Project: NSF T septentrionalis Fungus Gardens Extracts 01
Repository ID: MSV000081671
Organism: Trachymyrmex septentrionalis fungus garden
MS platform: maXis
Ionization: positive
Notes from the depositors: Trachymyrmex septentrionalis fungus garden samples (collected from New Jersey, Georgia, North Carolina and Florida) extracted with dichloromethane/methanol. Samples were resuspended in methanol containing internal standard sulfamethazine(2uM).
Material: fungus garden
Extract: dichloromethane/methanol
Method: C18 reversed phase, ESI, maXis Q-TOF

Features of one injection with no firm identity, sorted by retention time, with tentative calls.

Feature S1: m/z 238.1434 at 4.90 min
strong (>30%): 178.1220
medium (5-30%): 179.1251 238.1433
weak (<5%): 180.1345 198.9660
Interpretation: Ion formula probably C13H20NO3+.
Annotated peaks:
m/z 238.1433 C13H20NO3+ (precursor)
m/z 178.1220 C11H16NO+ loss of C2H4O2

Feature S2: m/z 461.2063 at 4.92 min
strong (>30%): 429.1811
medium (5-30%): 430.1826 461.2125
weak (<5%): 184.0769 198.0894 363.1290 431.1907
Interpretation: Ion formula probably C27H29N2O5+. This ion alone may not settle the call.
Annotated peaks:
m/z 429.1811 C26H25N2O4+ loss of CH4O

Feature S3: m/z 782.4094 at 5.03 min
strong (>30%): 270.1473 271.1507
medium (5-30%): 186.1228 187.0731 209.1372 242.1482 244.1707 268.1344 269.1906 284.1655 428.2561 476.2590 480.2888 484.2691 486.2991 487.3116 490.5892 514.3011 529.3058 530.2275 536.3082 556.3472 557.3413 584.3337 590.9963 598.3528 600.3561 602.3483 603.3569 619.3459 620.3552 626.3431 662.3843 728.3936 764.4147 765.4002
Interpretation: Ion formula probably C43H60NO12+.
Annotated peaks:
m/z 619.3459 C34H51O10+ loss of C9H9NO2
m/z 603.3569 C37H49NO6+•
m/z 602.3483 C37H48NO6+ loss of C6H12O6
m/z 598.3528 C38H48NO5+ loss of C5H12O7
m/z 557.3413 C40H45O2+
m/z 556.3472 C29H50NO9+
m/z 536.3082 C25H46NO11+
m/z 514.3011 C26H44NO9+
m/z 487.3116 C22H47O11+
m/z 486.2991 C32H40NO3+
m/z 484.2691 C28H38NO6+
m/z 480.2888 C33H38NO2+
m/z 284.1655 C18H22NO2+
m/z 270.1473 C17H20NO2+
m/z 269.1906 C19H25O+
m/z 209.1372 C9H21O5+

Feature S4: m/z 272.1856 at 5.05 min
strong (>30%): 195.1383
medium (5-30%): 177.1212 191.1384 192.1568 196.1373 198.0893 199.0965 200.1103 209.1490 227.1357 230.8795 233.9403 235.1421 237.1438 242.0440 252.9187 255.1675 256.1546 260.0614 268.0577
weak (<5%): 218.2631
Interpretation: Ion formula probably C14H26NO4+. Some main peaks are unassigned, so the spectrum may be mixed.

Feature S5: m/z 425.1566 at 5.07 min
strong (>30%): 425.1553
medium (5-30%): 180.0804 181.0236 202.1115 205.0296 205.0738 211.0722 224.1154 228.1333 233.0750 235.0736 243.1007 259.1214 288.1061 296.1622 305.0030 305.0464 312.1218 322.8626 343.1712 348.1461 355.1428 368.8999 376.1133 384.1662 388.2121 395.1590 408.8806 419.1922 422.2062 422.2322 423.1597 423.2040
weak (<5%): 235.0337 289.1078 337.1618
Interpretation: Ion formula probably C22H26NaO7+. This scan alone may not settle the call.

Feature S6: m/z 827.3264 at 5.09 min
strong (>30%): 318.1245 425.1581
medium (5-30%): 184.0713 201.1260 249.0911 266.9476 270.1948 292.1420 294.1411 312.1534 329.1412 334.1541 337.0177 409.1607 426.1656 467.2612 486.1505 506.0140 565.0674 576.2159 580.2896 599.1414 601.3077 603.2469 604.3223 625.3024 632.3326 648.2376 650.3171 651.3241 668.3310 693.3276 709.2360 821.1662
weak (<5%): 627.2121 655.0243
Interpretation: Ion formula probably C44H52NaO14+. This scan alone may not settle the call.
Annotated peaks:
m/z 693.3276 C39H49O11+ loss of C5H3NaO3
m/z 625.3024 C35H45O10+
m/z 599.1414 C29H27O14+
m/z 409.1607 C22H26NaO6+
m/z 318.1245 C21H18O3+•
m/z 249.0911 C17H13O2+

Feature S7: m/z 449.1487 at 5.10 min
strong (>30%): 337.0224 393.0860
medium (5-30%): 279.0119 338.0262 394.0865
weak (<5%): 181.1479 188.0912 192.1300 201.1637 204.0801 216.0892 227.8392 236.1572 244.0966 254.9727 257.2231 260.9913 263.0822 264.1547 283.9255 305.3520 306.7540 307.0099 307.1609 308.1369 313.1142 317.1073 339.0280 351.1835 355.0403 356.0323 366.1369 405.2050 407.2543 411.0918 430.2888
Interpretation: Losses from the precursor: C4H8 to 393.0860. Tentative formulas, best first: C20H25N4O6S+, score 0.16. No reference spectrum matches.

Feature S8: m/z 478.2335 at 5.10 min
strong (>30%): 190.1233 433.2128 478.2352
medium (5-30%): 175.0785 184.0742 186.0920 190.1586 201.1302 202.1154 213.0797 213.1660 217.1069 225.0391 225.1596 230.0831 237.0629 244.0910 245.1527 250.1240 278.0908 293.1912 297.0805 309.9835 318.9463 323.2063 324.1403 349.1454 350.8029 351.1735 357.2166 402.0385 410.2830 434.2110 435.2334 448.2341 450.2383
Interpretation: Ion formula probably C27H32N3O5+.
Annotated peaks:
m/z 478.2352 C27H32N3O5+ (precursor)
m/z 450.2383 C26H32N3O4+ loss of CO
m/z 433.2128 C26H29N2O4+ loss of CH3NO
m/z 357.2166 C21H29N2O3+ loss of C6H3NO2
m/z 351.1735 C26H23O+ loss of CH9N3O4
m/z 293.1912 C21H25O+ loss of C6H7N3O4
m/z 278.0908 C16H12N3O2+
m/z 245.1527 C16H21O2+
m/z 225.1596 C12H21N2O2+
m/z 217.1069 C10H17O5+
m/z 190.1586 C13H20N+
m/z 190.1233 C12H16NO+
m/z 186.0920 C12H12NO+
